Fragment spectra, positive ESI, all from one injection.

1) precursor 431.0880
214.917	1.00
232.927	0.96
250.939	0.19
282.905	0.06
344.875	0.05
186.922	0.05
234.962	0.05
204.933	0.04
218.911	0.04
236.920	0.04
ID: Likely inorganic or metal-containing ion. Eluted at 1.2 min.

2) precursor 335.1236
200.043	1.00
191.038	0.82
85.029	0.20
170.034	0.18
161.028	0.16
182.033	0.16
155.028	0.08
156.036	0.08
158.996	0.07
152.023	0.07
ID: Likely Benzyl butyl phthalate, CCCCOC(=O)c1ccccc1C(=O)OCc1ccccc1 or a close isomer (C19H20O4, [M+Na]+). This ion alone may not settle the call. Eluted at 1.5 min.
Fragment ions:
200.043 C10H9NaO3+•
182.033 C10H7NaO2+•
170.034 C9H7NaO2+•
85.029 C4H5O2+

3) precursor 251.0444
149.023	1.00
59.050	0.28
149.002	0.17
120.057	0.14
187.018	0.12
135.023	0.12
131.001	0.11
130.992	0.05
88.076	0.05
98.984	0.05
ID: Small ions: 88.076 C4H10NO+, 59.050 C3H7O+. Eluted at 1.7 min.

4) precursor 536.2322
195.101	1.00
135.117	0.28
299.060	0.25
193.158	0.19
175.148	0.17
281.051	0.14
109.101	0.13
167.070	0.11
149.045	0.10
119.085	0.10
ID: Small ions: 135.117 C10H15+, 119.085 C9H11+, 109.101 C8H13+. Eluted at 7.5 min.

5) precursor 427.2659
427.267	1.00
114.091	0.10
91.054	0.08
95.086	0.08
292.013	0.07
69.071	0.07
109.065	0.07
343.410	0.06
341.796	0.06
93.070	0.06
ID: C21H40NaO7+; most likely C21H40O7 as [M+Na]+. No structure assigned. This ion alone may not settle the call. Eluted at 8.1 min.
Fragment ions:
427.267 precursor
109.065 C7H9O+
95.086 C7H11+
93.070 C7H9+
91.054 C7H7+
69.071 C5H9+

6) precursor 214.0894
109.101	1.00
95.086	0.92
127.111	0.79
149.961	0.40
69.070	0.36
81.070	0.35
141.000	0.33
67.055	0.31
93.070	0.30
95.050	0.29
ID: Best ion formula, uncertain: C10H16NO2S+. Eluted at 8.7 min.
Fragment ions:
141.000 C6H5O2S+ (loss of C4H11N)
127.111 C8H15O+ (loss of C2HNOS)
109.101 C8H13+
95.086 C7H11+
95.050 C6H7O+
93.070 C7H9+
81.070 C6H9+
69.070 C5H9+
67.055 C5H7+

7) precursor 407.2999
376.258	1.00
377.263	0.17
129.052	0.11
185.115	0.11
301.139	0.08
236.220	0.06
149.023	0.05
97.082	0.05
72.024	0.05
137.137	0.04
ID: Precursor loses CH5N to 376.258. Formula candidates: C22H39N4O3+ (score 0.08, explains 45%). Eluted at 9.1 min.

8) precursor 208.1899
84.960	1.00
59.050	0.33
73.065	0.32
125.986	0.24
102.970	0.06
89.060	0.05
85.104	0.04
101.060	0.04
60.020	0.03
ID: C10H26NO3+; most likely C10H22O3 as [M+NH4]+. No structure assigned. Some main peaks are unassigned, so the spectrum may be mixed. Eluted at 9.6 min.

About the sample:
Listed for the study as a whole: Bacteria, Fungi
Mass spectrometer: Q Exactive Plus
Material: building material coupon swab
Setting: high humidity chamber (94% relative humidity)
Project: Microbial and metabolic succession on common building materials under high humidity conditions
Tags: metabolomics, built environment
